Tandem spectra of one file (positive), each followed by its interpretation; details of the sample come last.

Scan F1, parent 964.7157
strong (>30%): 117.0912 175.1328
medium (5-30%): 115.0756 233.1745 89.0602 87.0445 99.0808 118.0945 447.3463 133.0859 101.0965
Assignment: [M+NH4]+ of C48H98O17, probably CC(O)COC(C)COC(C)COC(C)COC(C)COC(C)COC(C)COC(C)COC(C)COC(C)COC(C)COC(C)COC(C)COC(C)COC(C)COC(C)CO. Confidence 0.74. RT = 5.4 min.
Possible structures for C48H98O17 [M+NH4]+ (probability): 0.74 CC(O)COC(C)COC(C)COC(C)COC(C)COC(C)COC(C)COC(C)COC(C)COC(C)COC(C)COC(C)COC(C)COC(C)COC(C)COC(C)CO; 0.26 not listed
Fragment ions: 447.3463 C28H47O4+; 233.1745 C12H25O4+; 175.1328 C9H19O3+; 133.0859 C6H13O3+; 117.0912 C6H13O2+; 115.0756 C6H11O2+; 101.0965 C6H13O+; 99.0808 C6H11O+; 89.0602 C4H9O2+; 87.0445 C4H7O2+

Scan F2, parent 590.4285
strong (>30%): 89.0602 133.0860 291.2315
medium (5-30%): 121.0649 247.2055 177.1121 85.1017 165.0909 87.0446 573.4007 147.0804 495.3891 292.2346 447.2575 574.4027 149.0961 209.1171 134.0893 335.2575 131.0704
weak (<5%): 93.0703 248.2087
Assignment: [M+NH4]+ of C31H56O9; a weak lead is CCCCCCCCCc1ccc(OCCOCCOCCOCCOCCOCCOCCOCCO)cc1 or something close to it. Confidence 0.52. RT = 5.4 min.
Possible structures for C31H56O9 [M+NH4]+ (probability): 0.30 CCCCCCCCCc1ccc(OCCOCCOCCOCCOCCOCCOCCOCCO)cc1; 0.20 CCCCCCC(C)(C)c1ccc(OCCOCCOCCOCCOCCOCCOCCOCCO)cc1; 0.50 not listed
Fragment ions: 573.4007 C31H57O9+ (loss of NH3); 495.3891 C26H55O8+ (loss of C5H5NO); 447.2575 C22H39O9+; 291.2315 C19H31O2+; 247.2055 C17H27O+; 209.1171 C12H17O3+; 165.0909 C10H13O2+; 149.0961 C10H13O+; 147.0804 C10H11O+; 131.0704 C6H11O3+; 121.0649 C8H9O+; 93.0703 C7H9+; 87.0446 C4H7O2+; 85.1017 C6H13+

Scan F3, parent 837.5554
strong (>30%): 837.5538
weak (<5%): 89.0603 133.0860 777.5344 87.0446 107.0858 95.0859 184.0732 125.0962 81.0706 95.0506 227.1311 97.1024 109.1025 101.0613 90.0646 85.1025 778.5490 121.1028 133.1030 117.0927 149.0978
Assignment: Precursor loses C2H4O2 to 777.5344. By mass alone: 133.0860 C6H13O3+, 107.0858 C8H11+, 95.0859 C7H11+, 89.0603 C4H9O2+, 87.0446 C4H7O2+, 81.0706 C6H9+. Possible markers: 133.0860 (polyethylene glycol unit), 89.0603 (polyethylene glycol unit). No formula scored well. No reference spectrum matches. RT = 5.4 min

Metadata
Listed for the study as a whole: Homo sapiens, environmental samples
Acquired on: Orbitrap (Q-Exactive)
Study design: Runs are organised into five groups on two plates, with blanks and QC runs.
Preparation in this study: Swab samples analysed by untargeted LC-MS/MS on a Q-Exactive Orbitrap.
Material: swab
